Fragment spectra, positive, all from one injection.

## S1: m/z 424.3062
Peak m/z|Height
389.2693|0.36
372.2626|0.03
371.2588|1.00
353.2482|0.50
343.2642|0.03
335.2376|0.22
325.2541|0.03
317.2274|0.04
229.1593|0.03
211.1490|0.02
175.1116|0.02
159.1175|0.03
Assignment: Likely CC(CCC(=O)O)C1CCC2C3C(=O)C(O)C4CC(O)CCC4(C)C3CCC12C or a close isomer (C24H38O5, [M+NH4]+). Likely class: Steroids and steroid derivatives. (p = 0.74). Retention 14.3 min.
Annotated peaks: m/z 335.2376 C24H31O+ | m/z 353.2482 C24H33O2+ | m/z 371.2588 C24H35O3+ | m/z 389.2693 C24H37O4+
Chance of each structure for C24H38O5 [M+NH4]+: CC(CCC(=O)O)C1CCC2C3C(=O)C(O)C4CC(O)CCC4(C)C3CCC12C (14%) | none of these (86%)

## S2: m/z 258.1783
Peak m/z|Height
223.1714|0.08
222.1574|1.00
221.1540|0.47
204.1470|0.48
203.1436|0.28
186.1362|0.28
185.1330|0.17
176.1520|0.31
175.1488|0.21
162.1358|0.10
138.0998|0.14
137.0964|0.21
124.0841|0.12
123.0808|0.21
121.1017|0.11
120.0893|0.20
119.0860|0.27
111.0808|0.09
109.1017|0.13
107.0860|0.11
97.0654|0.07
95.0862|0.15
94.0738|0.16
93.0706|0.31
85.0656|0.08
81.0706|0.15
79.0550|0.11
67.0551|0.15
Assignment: Ion formula C14H25O4+; adduct and structure open. The selected precursor is its M+1 isotope peak. (p = 0.96). Retention 14.3 min.

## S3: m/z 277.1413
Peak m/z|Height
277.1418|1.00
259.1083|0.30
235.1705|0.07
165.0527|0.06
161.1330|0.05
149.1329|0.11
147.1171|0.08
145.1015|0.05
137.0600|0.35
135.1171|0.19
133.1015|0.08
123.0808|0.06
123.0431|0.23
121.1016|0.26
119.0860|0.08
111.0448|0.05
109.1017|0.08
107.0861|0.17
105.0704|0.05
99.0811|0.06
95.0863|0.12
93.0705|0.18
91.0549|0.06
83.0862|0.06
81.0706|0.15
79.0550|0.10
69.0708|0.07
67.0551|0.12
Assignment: Ion C14H22NaO4+, likely [M+Na]+ of C14H22O4; structure open. This scan alone may not settle the call. (p = 0.80). Retention 14.3 min.
Annotated peaks: m/z 67.0551 C5H7+ | m/z 69.0708 C5H9+ | m/z 79.0550 C6H7+ | m/z 81.0706 C6H9+ | m/z 83.0862 C6H11+ | m/z 91.0549 C7H7+ | m/z 93.0705 C7H9+ | m/z 95.0863 C7H11+ | m/z 99.0811 C6H11O+ | m/z 105.0704 C8H9+ | m/z 107.0861 C8H11+ | m/z 109.1017 C8H13+ | m/z 111.0448 C6H7O2+ | m/z 119.0860 C9H11+ | m/z 121.1016 C9H13+ | m/z 123.0431 C5H8NaO2+ | m/z 123.0808 C8H11O+ | m/z 133.1015 C10H13+ | m/z 135.1171 C10H15+ | m/z 137.0600 C8H9O2+ | m/z 145.1015 C11H13+ | m/z 147.1171 C11H15+ | m/z 149.1329 C11H17+ | m/z 161.1330 C12H17+ | m/z 165.0527 C7H10NaO3+ | m/z 277.1418 precursor

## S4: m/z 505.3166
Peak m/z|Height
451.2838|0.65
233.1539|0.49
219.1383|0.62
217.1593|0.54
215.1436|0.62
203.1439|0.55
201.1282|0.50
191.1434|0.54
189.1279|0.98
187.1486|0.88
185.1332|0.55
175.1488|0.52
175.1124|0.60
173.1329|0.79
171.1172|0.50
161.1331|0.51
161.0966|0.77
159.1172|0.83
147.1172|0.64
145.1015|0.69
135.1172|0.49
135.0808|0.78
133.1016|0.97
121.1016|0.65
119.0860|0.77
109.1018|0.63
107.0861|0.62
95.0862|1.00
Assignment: Ion C29H45O7+, likely [M+H]+ of C29H44O7; structure open. (p = 0.85). Retention 14.3 min.
Annotated peaks: m/z 95.0862 C7H11+ | m/z 107.0861 C8H11+ | m/z 109.1018 C8H13+ | m/z 119.0860 C9H11+ | m/z 121.1016 C9H13+ | m/z 133.1016 C10H13+ | m/z 135.0808 C9H11O+ | m/z 135.1172 C10H15+ | m/z 145.1015 C11H13+ | m/z 147.1172 C11H15+ | m/z 159.1172 C12H15+ | m/z 161.0966 C11H13O+ | m/z 161.1331 C12H17+ | m/z 171.1172 C13H15+ | m/z 173.1329 C13H17+ | m/z 175.1124 C12H15O+ | m/z 175.1488 C13H19+ | m/z 185.1332 C14H17+ | m/z 187.1486 C14H19+ | m/z 189.1279 C13H17O+ | m/z 191.1434 C13H19O+ | m/z 201.1282 C14H17O+ | m/z 203.1439 C14H19O+ | m/z 215.1436 C15H19O+ | m/z 217.1593 C15H21O+ | m/z 219.1383 C14H19O2+ | m/z 233.1539 C15H21O2+ | m/z 451.2838 C29H39O4+

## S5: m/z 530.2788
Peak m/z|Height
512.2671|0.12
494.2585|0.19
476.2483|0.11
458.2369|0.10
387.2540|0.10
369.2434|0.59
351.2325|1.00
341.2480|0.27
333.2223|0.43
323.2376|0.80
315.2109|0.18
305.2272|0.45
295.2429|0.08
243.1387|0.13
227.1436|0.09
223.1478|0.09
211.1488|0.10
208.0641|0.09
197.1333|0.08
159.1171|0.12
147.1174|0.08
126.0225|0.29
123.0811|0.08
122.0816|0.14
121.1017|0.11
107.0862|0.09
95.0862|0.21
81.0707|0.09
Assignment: Ion C26H44NO8S+, likely [M+H]+ of C26H43NO8S; structure open. Likely class: Steroids and steroid derivatives. (p = 0.87). Retention 14.3 min.
Annotated peaks: m/z 81.0707 C6H9+ | m/z 95.0862 C7H11+ | m/z 107.0862 C8H11+ | m/z 121.1017 C9H13+ | m/z 122.0816 C4H12NO3+ | m/z 123.0811 C8H11O+ | m/z 126.0225 C2H8NO3S+ | m/z 147.1174 C11H15+ | m/z 159.1171 C12H15+ | m/z 197.1333 C15H17+ | m/z 208.0641 C7H14NO4S+ | m/z 211.1488 C16H19+ | m/z 223.1478 C17H19+ | m/z 227.1436 C16H19O+ | m/z 243.1387 C16H19O2+ | m/z 295.2429 C22H31+ | m/z 305.2272 C23H29+ | m/z 315.2109 C24H27+ | m/z 323.2376 C23H31O+ | m/z 333.2223 C24H29O+ | m/z 341.2480 C23H33O2+ | m/z 351.2325 C24H31O2+ | m/z 369.2434 C24H33O3+ | m/z 387.2540 C24H35O4+ | m/z 458.2369 C26H36NO4S+ | m/z 476.2483 C26H38NO5S+ | m/z 494.2585 C26H40NO6S+ | m/z 512.2671 C26H42NO7S+
Chance of each structure for C26H43NO8S [M+H]+: CC(C=CC(=O)NCCS(=O)(=O)O)C1CCC2C3C(O)C(O)C4CC(O)CCC4(C)C3CC(O)C12C (16%) | CC(CCC(=O)NCCS(=O)(=O)O)C1CCC2C3C(O)CC4CC(O)CCC4(C)C3C(O)C(=O)C12C (in silico) (5%) | none of these (79%)

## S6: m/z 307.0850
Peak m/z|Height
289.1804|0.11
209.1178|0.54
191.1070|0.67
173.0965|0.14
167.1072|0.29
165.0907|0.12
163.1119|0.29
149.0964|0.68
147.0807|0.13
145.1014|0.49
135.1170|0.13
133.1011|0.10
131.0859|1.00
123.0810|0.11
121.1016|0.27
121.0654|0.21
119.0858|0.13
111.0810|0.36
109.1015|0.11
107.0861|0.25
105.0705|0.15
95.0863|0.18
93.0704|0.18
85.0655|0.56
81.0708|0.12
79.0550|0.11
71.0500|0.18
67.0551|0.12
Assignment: Tentative composition C12H19O7S+. (p = 0.55). Retention 14.3 min.
Annotated peaks: m/z 67.0551 C5H7+ | m/z 71.0500 C4H7O+ | m/z 79.0550 C6H7+ | m/z 81.0708 C6H9+ | m/z 85.0655 C5H9O+ | m/z 93.0704 C7H9+ | m/z 95.0863 C7H11+ | m/z 105.0705 C8H9+ | m/z 107.0861 C8H11+ | m/z 109.1015 C8H13+ | m/z 111.0810 C7H11O+ | m/z 119.0858 C9H11+ | m/z 121.0654 C8H9O+ | m/z 121.1016 C9H13+ | m/z 123.0810 C8H11O+ | m/z 131.0859 C10H11+ | m/z 133.1011 C10H13+ | m/z 135.1170 C10H15+ | m/z 145.1014 C11H13+ | m/z 147.0807 C10H11O+ | m/z 149.0964 C10H13O+ | m/z 163.1119 C11H15O+ | m/z 165.0907 C10H13O2+ | m/z 167.1072 C10H15O2+ | m/z 209.1178 C12H17O3+
Chance of each structure for C12H18O7S [M+H]+: Sulfo jasmonate, O=C(O)CC1CCC(=O)C1CC=CCCOS(=O)(=O)O (24%) | CC(C=CCC1C(=O)CCC1CC(=O)O)OS(=O)(=O)O (6%) | none of these (70%)

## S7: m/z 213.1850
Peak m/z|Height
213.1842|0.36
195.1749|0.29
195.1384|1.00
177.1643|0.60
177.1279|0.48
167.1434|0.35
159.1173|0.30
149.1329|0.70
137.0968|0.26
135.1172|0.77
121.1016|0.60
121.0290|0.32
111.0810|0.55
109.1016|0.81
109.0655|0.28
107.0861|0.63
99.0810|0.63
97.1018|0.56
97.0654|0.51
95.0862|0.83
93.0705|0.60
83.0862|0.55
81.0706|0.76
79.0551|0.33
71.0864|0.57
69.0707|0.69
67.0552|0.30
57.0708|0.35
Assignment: Ion C13H25O2+, likely [M+H]+ of C13H24O2; structure open. (p = 0.96). Retention 14.4 min.
Annotated peaks: m/z 57.0708 C4H9+ | m/z 67.0552 C5H7+ | m/z 69.0707 C5H9+ | m/z 71.0864 C5H11+ | m/z 79.0551 C6H7+ | m/z 81.0706 C6H9+ | m/z 83.0862 C6H11+ | m/z 93.0705 C7H9+ | m/z 95.0862 C7H11+ | m/z 97.0654 C6H9O+ | m/z 97.1018 C7H13+ | m/z 99.0810 C6H11O+ | m/z 107.0861 C8H11+ | m/z 109.0655 C7H9O+ | m/z 109.1016 C8H13+ | m/z 111.0810 C7H11O+ | m/z 135.1172 C10H15+ | m/z 149.1329 C11H17+ | m/z 167.1434 C11H19O+ | m/z 177.1643 C13H21+ | m/z 195.1749 C13H23O+ | m/z 213.1842 precursor

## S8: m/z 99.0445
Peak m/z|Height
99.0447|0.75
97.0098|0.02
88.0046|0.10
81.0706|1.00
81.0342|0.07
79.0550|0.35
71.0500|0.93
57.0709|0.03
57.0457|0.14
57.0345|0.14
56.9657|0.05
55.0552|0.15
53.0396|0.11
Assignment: Tentative composition C5H7O2+. Retention 14.4 min.

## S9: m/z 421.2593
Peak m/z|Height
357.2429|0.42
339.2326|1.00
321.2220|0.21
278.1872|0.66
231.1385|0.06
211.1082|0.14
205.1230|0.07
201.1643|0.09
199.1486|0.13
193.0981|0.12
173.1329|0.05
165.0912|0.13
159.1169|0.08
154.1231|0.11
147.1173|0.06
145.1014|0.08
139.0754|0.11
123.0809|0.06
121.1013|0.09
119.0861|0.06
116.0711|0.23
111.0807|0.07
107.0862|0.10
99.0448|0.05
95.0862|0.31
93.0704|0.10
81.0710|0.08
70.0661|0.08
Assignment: Ion C24H37O6+, likely [M+H]+ of C24H36O6; structure open. Likely class: Steroids and steroid derivatives. (p = 0.83). Retention 14.4 min.
Annotated peaks: m/z 81.0710 C6H9+ | m/z 93.0704 C7H9+ | m/z 95.0862 C7H11+ | m/z 99.0448 C5H7O2+ | m/z 107.0862 C8H11+ | m/z 111.0807 C7H11O+ | m/z 119.0861 C9H11+ | m/z 121.1013 C9H13+ | m/z 123.0809 C8H11O+ | m/z 139.0754 C8H11O2+ | m/z 145.1014 C11H13+ | m/z 147.1173 C11H15+ | m/z 159.1169 C12H15+ | m/z 165.0912 C10H13O2+ | m/z 173.1329 C13H17+ | m/z 199.1486 C15H19+ | m/z 201.1643 C15H21+ | m/z 205.1230 C13H17O2+ | m/z 231.1385 C15H19O2+ | m/z 278.1872 C17H26O3+• | m/z 321.2220 C23H29O+ | m/z 339.2326 C23H31O2+ | m/z 357.2429 C23H33O3+

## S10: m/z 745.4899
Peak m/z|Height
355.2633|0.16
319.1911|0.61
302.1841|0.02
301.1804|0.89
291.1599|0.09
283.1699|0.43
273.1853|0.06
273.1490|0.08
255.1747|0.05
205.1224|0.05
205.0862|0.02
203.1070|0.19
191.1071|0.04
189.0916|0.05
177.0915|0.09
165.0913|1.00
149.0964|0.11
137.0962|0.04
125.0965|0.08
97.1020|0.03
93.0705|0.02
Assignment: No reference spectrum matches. Formula candidates: C43H69O10+ (score 0.53, explains 98%). If right, neutral C43H68O10, [M+H]+. Under C43H69O10+: fragments: 355.2633 C24H35O2+, 319.1911 C19H27O4+, 301.1804 C19H25O3+, 291.1599 C17H23O4+, 283.1699 C19H23O2+, 273.1853 C18H25O2+, 273.1490 C17H21O3+, 255.1747 C18H23O+, 205.1224 C13H17O2+, 203.1070 C13H15O2+, 191.1071 C12H15O2+, 189.0916 C12H13O2+, 177.0915 C11H13O2+, 165.0913 C10H13O2+, 149.0964 C10H13O+, 125.0965 C8H13O+. Retention 14.4 min.

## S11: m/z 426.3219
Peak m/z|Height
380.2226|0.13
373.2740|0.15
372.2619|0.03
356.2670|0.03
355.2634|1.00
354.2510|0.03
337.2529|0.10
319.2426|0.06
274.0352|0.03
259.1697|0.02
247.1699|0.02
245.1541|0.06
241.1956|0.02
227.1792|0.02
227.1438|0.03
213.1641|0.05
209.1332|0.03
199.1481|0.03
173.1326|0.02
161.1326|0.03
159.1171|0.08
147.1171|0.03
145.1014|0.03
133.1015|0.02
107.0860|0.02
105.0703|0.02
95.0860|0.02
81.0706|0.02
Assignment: Likely Muricholic acid, CC(CCC(=O)O)C1CCC2C3C(O)C(O)C4CC(O)CCC4(C)C3CCC12C or a close isomer (C24H40O5, [M+NH4]+). Likely class: Steroids and steroid derivatives. (p = 0.80). Retention 14.4 min.
Annotated peaks: m/z 159.1171 C12H15+ | m/z 213.1641 C16H21+ | m/z 337.2529 C24H33O+ | m/z 355.2634 C24H35O2+ | m/z 373.2740 C24H37O3+
Chance of each structure for C24H40O5 [M+NH4]+: Muricholic acid, CC(CCC(=O)O)C1CCC2C3C(O)C(O)C4CC(O)CCC4(C)C3CCC12C (42%) | 3beta,5alpha,6beta-Trihydroxycholan-24-oic Acid, CC(CCC(=O)O)C1CCC2C3CC(O)C4(O)CC(O)CCC4(C)C3CCC12C (5%) | CC(CCC(=O)O)C1CCC2C3C(O)CC4CC(O)CCC4(C)C3C(O)CC12C (5%) | CC(CCC(=O)O)C1CC2C3C(O)CC4CC(O)CCC4(C)C3CC(O)C2(C)C1 (4%) | avicholic acid, CC(CCC(=O)O)C1C(O)CC2C3C(O)CC4CC(O)CCC4(C)C3CCC21C (4%) | none of these (40%)

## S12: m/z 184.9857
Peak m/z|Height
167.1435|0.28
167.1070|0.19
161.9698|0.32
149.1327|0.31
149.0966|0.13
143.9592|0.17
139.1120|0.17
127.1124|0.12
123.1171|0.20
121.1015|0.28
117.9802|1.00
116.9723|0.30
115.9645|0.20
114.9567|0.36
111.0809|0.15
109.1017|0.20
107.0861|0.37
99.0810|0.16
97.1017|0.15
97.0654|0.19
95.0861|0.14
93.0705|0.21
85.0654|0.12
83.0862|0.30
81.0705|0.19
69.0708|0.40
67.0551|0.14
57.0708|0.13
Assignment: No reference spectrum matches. No formula scored well. Retention 14.4 min.

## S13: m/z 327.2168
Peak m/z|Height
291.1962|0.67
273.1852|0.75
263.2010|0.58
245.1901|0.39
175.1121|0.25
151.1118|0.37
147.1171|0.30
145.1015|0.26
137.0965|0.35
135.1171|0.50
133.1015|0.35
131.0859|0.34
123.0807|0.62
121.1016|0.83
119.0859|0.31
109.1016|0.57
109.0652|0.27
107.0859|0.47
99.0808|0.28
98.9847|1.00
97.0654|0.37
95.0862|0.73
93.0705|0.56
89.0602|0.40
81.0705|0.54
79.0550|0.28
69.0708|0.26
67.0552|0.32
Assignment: Tentative composition C18H31O5+. (p = 0.63). Retention 14.4 min.
Annotated peaks: m/z 67.0552 C5H7+ | m/z 69.0708 C5H9+ | m/z 79.0550 C6H7+ | m/z 81.0705 C6H9+ | m/z 93.0705 C7H9+ | m/z 95.0862 C7H11+ | m/z 97.0654 C6H9O+ | m/z 99.0808 C6H11O+ | m/z 107.0859 C8H11+ | m/z 109.0652 C7H9O+ | m/z 109.1016 C8H13+ | m/z 119.0859 C9H11+ | m/z 121.1016 C9H13+ | m/z 123.0807 C8H11O+ | m/z 131.0859 C10H11+ | m/z 133.1015 C10H13+ | m/z 135.1171 C10H15+ | m/z 137.0965 C9H13O+ | m/z 145.1015 C11H13+ | m/z 147.1171 C11H15+ | m/z 151.1118 C10H15O+ | m/z 175.1121 C12H15O+ | m/z 245.1901 C17H25O+ | m/z 263.2010 C17H27O2+ | m/z 273.1852 C18H25O2+ | m/z 291.1962 C18H27O3+

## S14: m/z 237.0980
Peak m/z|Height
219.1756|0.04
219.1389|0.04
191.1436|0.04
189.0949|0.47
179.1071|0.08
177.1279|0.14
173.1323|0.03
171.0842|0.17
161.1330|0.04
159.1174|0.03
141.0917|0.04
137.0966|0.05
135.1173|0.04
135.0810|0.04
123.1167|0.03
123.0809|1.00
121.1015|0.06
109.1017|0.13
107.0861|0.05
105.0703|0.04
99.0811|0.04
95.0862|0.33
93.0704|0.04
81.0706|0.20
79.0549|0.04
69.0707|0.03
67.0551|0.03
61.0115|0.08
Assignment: Ion C10H21O2S2+, likely [M+H]+ of C10H20O2S2; structure open. (p = 0.77). Retention 14.4 min.
Annotated peaks: m/z 61.0115 C2H5S+ | m/z 79.0549 C6H7+ | m/z 81.0706 C6H9+ | m/z 93.0704 C7H9+ | m/z 95.0862 C7H11+ | m/z 107.0861 C8H11+ | m/z 109.1017 C8H13+ | m/z 121.1015 C9H13+ | m/z 123.0809 C8H11O+ | m/z 137.0966 C9H13O+ | m/z 141.0917 C8H13O2+ | m/z 171.0842 C9H15OS+ | m/z 189.0949 C9H17O2S+
Chance of each structure for C10H20O2S2 [M+H]+: 6,8-bis(methylsulfanyl)octanoic acid, CSCCC(CCCCC(=O)O)SC (18%) | CSC(CCCCCCC(=O)O)SC (in silico) (4%) | none of these (78%)

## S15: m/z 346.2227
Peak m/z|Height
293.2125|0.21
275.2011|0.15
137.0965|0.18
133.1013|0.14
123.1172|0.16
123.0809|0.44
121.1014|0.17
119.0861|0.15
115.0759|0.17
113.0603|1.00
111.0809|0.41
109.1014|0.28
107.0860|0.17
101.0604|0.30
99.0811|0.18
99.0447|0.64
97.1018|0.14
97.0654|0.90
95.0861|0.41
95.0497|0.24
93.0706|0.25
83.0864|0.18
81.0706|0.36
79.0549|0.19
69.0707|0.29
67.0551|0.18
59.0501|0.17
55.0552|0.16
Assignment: Ion C17H32NO6+, likely [M+NH4]+ of C17H28O6; structure open. (p = 0.86). Retention 14.4 min.
Annotated peaks: m/z 55.0552 C4H7+ | m/z 59.0501 C3H7O+ | m/z 67.0551 C5H7+ | m/z 69.0707 C5H9+ | m/z 79.0549 C6H7+ | m/z 81.0706 C6H9+ | m/z 83.0864 C6H11+ | m/z 93.0706 C7H9+ | m/z 95.0497 C6H7O+ | m/z 95.0861 C7H11+ | m/z 97.0654 C6H9O+ | m/z 97.1018 C7H13+ | m/z 99.0447 C5H7O2+ | m/z 99.0811 C6H11O+ | m/z 101.0604 C5H9O2+ | m/z 107.0860 C8H11+ | m/z 109.1014 C8H13+ | m/z 111.0809 C7H11O+ | m/z 113.0603 C6H9O2+ | m/z 115.0759 C6H11O2+ | m/z 119.0861 C9H11+ | m/z 121.1014 C9H13+ | m/z 123.0809 C8H11O+ | m/z 123.1172 C9H15+ | m/z 133.1013 C10H13+ | m/z 137.0965 C9H13O+

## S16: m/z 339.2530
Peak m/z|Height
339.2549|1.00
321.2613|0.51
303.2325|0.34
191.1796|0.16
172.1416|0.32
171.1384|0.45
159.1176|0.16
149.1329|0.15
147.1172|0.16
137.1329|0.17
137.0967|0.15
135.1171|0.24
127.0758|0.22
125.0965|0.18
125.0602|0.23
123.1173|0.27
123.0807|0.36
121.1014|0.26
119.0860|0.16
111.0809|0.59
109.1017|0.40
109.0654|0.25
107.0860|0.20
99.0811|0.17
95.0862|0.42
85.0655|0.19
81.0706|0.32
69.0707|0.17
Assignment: Ion C20H35O4+, likely [M+H]+ of C20H34O4; structure open. (p = 0.87). Retention 14.5 min.
Annotated peaks: m/z 69.0707 C5H9+ | m/z 81.0706 C6H9+ | m/z 85.0655 C5H9O+ | m/z 95.0862 C7H11+ | m/z 99.0811 C6H11O+ | m/z 107.0860 C8H11+ | m/z 109.0654 C7H9O+ | m/z 109.1017 C8H13+ | m/z 111.0809 C7H11O+ | m/z 119.0860 C9H11+ | m/z 121.1014 C9H13+ | m/z 123.0807 C8H11O+ | m/z 123.1173 C9H15+ | m/z 125.0602 C7H9O2+ | m/z 125.0965 C8H13O+ | m/z 127.0758 C7H11O2+ | m/z 135.1171 C10H15+ | m/z 137.0967 C9H13O+ | m/z 137.1329 C10H17+ | m/z 147.1172 C11H15+ | m/z 149.1329 C11H17+ | m/z 159.1176 C12H15+ | m/z 171.1384 C10H19O2+ | m/z 191.1796 C14H23+ | m/z 303.2325 C20H31O2+ | m/z 339.2549 precursor

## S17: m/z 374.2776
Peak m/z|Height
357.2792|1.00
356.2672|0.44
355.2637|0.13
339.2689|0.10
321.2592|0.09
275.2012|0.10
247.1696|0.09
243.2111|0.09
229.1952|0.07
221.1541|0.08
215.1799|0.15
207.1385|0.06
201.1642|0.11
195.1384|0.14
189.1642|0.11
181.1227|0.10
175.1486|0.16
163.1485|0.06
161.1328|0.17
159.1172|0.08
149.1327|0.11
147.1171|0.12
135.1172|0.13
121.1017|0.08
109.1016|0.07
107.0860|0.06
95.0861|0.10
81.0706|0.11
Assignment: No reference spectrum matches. No formula scored well. Losses from the precursor: H2O to 356.2672. Low-mass fragments fit 163.1485 C12H19+, 161.1328 C12H17+, 159.1172 C12H15+, 149.1327 C11H17+, 147.1171 C11H15+, 135.1172 C10H15+, 121.1017 C9H13+, 109.1016 C8H13+, 107.0860 C8H11+, 95.0861 C7H11+, 81.0706 C6H9+. Retention 14.5 min.

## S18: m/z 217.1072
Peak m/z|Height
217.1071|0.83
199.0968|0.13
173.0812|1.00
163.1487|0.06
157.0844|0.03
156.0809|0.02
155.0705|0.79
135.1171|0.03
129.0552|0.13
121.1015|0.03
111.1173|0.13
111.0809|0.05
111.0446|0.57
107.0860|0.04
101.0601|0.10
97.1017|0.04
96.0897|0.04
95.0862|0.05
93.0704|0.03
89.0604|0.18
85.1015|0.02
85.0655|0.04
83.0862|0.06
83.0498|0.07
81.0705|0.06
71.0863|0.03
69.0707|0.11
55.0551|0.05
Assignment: Ion C10H17O5+, likely [M+H]+ of C10H16O5; structure open. (p = 0.76). Retention 14.5 min.
Annotated peaks: m/z 55.0551 C4H7+ | m/z 69.0707 C5H9+ | m/z 81.0705 C6H9+ | m/z 83.0498 C5H7O+ | m/z 83.0862 C6H11+ | m/z 89.0604 C4H9O2+ | m/z 95.0862 C7H11+ | m/z 101.0601 C5H9O2+ | m/z 107.0860 C8H11+ | m/z 111.0446 C6H7O2+ | m/z 111.0809 C7H11O+ | m/z 111.1173 C8H15+ | m/z 129.0552 C6H9O3+ | m/z 155.0705 C8H11O3+ | m/z 173.0812 C8H13O4+ | m/z 199.0968 C10H15O4+ | m/z 217.1071 precursor
Chance of each structure: Lactone G (AA-DEG), O=C1CCCCC(=O)OCCOCCO1 as [M+H]+ (29%) | bis(2-hydroxyethyl) hexanedioate, O=C(CCCCC(=O)OCCO)OCCO as [M+H-H2O]+ (5%) | none of these (66%)

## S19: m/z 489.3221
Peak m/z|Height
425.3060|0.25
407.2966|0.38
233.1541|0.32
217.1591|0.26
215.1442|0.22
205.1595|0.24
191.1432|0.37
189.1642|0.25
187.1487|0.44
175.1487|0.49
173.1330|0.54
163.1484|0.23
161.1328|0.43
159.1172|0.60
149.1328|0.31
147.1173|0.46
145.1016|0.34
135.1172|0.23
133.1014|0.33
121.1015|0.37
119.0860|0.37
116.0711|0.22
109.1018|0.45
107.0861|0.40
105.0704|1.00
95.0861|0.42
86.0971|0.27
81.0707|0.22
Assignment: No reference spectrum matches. No formula scored well. Losses from the precursor: CH2O2 + H2O to 425.3060. Low-mass fragments fit 173.1330 C13H17+, 163.1484 C12H19+, 161.1328 C12H17+, 159.1172 C12H15+, 149.1328 C11H17+, 147.1173 C11H15+, 145.1016 C11H13+, 135.1172 C10H15+, 133.1014 C10H13+, 121.1015 C9H13+, 119.0860 C9H11+, 116.0711 C5H10NO2+, 109.1018 C8H13+, 107.0861 C8H11+, 105.0704 C8H9+, 95.0861 C7H11+, 86.0971 C5H12N+, 81.0707 C6H9+. Retention 14.5 min.

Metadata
Organism: Mus musculus
Instrument: Q-Exactive
Study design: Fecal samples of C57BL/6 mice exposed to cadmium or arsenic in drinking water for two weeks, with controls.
Strain: C57BL/6
Medium: drinking water
Method: nanoLC Q-Exactive positive DDA
Time: 2 weeks exposure
Material: feces
Data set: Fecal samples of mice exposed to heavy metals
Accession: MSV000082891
